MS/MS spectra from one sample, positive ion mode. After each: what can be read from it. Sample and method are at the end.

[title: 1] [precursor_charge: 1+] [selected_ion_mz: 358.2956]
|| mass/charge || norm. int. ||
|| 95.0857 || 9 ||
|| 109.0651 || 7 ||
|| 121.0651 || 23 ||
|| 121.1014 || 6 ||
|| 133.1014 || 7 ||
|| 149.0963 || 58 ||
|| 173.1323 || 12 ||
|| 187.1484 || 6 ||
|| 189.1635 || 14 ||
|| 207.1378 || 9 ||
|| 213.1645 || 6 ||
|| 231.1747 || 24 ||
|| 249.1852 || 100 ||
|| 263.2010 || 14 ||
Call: Tentative composition C20H40NO4+. A better scan would help confirm this. RT = 588 s

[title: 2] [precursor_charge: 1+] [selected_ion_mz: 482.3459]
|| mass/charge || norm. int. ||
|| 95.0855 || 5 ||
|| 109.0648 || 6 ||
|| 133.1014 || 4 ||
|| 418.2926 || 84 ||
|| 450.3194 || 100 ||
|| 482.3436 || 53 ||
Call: Precursor loses CH4O to 450.3194. Small ions: 109.0648 C7H9O+, 95.0855 C7H11+. No formula scored well. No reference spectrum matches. RT = 617 s

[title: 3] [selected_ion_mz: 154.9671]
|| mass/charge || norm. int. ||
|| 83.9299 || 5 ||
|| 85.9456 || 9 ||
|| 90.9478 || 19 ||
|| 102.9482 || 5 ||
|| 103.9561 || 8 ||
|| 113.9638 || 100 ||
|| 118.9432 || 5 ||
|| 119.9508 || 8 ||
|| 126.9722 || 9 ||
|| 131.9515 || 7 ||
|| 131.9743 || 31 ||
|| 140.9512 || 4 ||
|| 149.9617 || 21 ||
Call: Likely inorganic or metal-containing ion. RT = 788 s

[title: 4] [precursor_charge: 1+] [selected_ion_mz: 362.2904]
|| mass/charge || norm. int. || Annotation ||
|| 81.0702 || 67 || C6H9+ ||
|| 93.0700 || 41 || C7H9+ ||
|| 95.0856 || 57 || C7H11+ ||
|| 101.0599 || 70 || C5H9O2+ ||
|| 111.0443 || 96 || C6H7O2+ ||
|| 121.1014 || 64 || C9H13+ ||
|| 129.0548 || 81 || C6H9O3+ ||
|| 147.0653 || 40 || C6H11O4+ ||
|| 149.1326 || 63 || C11H17+ ||
|| 165.1278 || 43 || C11H17O+ loss of C8H23NO4 ||
|| 167.1430 || 61 || C11H19O+ loss of C8H21NO4 ||
|| 209.1539 || 44 ||  ||
|| 277.2163 || 92 || C18H29O2+ loss of CH11NO3 ||
|| 309.2427 || 100 || C19H33O3+ loss of 2 H2O + NH3 ||
Call: Tentative composition C19H40NO5+. RT = 608 s

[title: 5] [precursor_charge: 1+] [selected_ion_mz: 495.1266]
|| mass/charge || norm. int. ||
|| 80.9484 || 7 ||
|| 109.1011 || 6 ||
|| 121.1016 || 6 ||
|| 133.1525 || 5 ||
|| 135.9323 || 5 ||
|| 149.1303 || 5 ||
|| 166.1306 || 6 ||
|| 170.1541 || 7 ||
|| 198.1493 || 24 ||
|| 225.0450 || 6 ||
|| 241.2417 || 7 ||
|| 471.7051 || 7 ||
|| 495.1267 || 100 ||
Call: The ion is C24H24NaO10+. This ion alone may not settle the call. RT = 576 s

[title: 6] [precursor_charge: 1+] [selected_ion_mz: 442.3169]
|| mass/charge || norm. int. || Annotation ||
|| 80.9482 || 14 ||  ||
|| 81.0701 || 16 || C6H9+ ||
|| 95.0857 || 20 || C7H11+ ||
|| 107.0856 || 17 || C8H11+ ||
|| 131.0855 || 18 || C10H11+ ||
|| 135.1171 || 14 || C10H15+ ||
|| 147.1173 || 15 || C11H15+ ||
|| 149.0963 || 15 || C10H13O+ ||
|| 165.1273 || 23 || C11H17O+ ||
|| 259.2073 || 13 ||  ||
|| 277.2162 || 100 || C18H29O2+ loss of C6H15NO4 ||
|| 351.2530 || 21 || C21H35O4+ loss of C3H9NO2 ||
|| 389.2258 || 19 ||  ||
|| 407.2370 || 64 ||  ||
Call: Tentative composition C24H44NO6+. RT = 591 s

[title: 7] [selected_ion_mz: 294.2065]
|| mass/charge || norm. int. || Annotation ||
|| 80.9482 || 12 ||  ||
|| 87.0442 || 16 || C4H7O2+ ||
|| 89.0600 || 24 ||  ||
|| 90.9767 || 9 ||  ||
|| 115.1119 || 11 || C7H15O+ loss of C10H13NO2 ||
|| 151.0967 || 17 ||  ||
|| 161.0965 || 27 || C11H13O+ loss of C6H15NO2 ||
|| 165.0548 || 11 || C9H9O3+ loss of C8H19N ||
|| 171.1383 || 9 || C10H19O2+ loss of C7H9NO ||
|| 173.1539 || 14 || C10H21O2+ loss of C7H7NO ||
|| 175.1119 || 11 || C12H15O+ loss of C5H13NO2 ||
|| 203.1066 || 41 ||  ||
|| 221.1176 || 100 || C13H17O3+ loss of C4H11N ||
|| 259.2069 || 9 ||  ||
Call: Ion C17H28NO3+, likely [M+NH4]+ of C17H24O3; structure open. RT = 628 s

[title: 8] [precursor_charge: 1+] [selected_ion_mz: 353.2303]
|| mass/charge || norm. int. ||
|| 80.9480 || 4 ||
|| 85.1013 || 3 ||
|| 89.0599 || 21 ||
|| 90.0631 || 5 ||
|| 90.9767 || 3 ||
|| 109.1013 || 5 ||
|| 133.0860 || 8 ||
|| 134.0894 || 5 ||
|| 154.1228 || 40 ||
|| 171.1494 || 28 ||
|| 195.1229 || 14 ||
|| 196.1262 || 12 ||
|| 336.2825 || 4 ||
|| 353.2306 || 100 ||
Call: Tentative composition C18H34NaO5+. RT = 624 s

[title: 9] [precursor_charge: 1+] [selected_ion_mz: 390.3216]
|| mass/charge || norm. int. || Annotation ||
|| 85.1013 || 22 || C6H13+ ||
|| 107.0857 || 13 || C8H11+ ||
|| 113.0961 || 30 || C7H13O+ ||
|| 121.1011 || 20 || C9H13+ ||
|| 125.0966 || 13 || C8H13O+ ||
|| 139.1117 || 19 || C9H15O+ ||
|| 165.1275 || 15 || C11H17O+ ||
|| 183.1384 || 13 || C11H19O2+ ||
|| 185.1176 || 25 || C10H17O3+ ||
|| 217.1434 || 16 || C11H21O4+ loss of C10H23NO ||
|| 277.2166 || 78 || C18H29O2+ loss of C3H15NO3 ||
|| 295.2274 || 95 || C18H31O3+ loss of C3H13NO2 ||
|| 309.2426 || 100 || C19H33O3+ loss of C2H11NO2 ||
|| 327.2539 || 14 || C19H35O4+ loss of C2H9NO ||
Call: Tentative composition C21H44NO5+. RT = 581 s

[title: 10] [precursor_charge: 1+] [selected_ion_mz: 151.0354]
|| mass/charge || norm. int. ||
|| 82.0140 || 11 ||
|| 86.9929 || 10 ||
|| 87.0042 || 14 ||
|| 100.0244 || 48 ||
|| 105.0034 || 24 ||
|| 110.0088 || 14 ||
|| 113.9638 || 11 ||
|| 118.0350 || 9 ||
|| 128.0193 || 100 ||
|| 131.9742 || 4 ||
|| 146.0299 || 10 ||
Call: Likely magnesium adduct ion: MgC5H7N2O2+. RT = 788 s

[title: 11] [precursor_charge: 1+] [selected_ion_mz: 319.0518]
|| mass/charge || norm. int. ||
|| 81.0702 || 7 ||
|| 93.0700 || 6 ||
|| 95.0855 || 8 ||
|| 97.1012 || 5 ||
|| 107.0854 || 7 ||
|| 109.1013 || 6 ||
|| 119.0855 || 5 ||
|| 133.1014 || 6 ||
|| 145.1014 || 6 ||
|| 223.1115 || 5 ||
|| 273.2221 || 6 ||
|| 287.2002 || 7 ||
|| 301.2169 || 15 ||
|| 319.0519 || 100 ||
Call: Small ions: 109.1013 C8H13+, 107.0854 C8H11+, 97.1012 C7H13+, 95.0855 C7H11+, 93.0700 C7H9+, 81.0702 C6H9+. No formula scored well. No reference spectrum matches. RT = 625 s

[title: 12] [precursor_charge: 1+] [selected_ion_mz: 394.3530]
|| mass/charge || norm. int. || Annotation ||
|| 85.0651 || 17 || C5H9O+ ||
|| 85.1014 || 43 || C6H13+ ||
|| 89.0599 || 100 ||  ||
|| 95.0493 || 18 || C6H7O+ ||
|| 107.0704 || 7 || C4H11O3+ ||
|| 113.0598 || 18 || C6H9O2+ ||
|| 113.0963 || 9 || C7H13O+ ||
|| 133.0860 || 54 ||  ||
|| 149.0232 || 13 ||  ||
|| 177.1124 || 10 ||  ||
|| 195.1229 || 84 || C8H19O5+ loss of C13H29N ||
|| 249.1852 || 19 ||  ||
|| 281.2114 || 15 ||  ||
|| 377.3267 || 72 || C21H45O5+ loss of NH3 ||
Call: Ion C21H48NO5+, likely [M+NH4]+ of C21H44O5; structure open. A better scan would help confirm this. RT = 657 s.
Chance of each structure for C21H44O5 [M+NH4]+: 0.19 2-[2-[2-(2-tridecoxyethoxy)ethoxy]ethoxy]ethanol, CCCCCCCCCCCCCOCCOCCOCCOCCO; 0.81 something else

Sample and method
Source given for the study: environmental samples
Instrument: Q Exactive
This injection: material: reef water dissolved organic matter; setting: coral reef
Title: Moorea2021 Diel PearlJam Recharge
MassIVE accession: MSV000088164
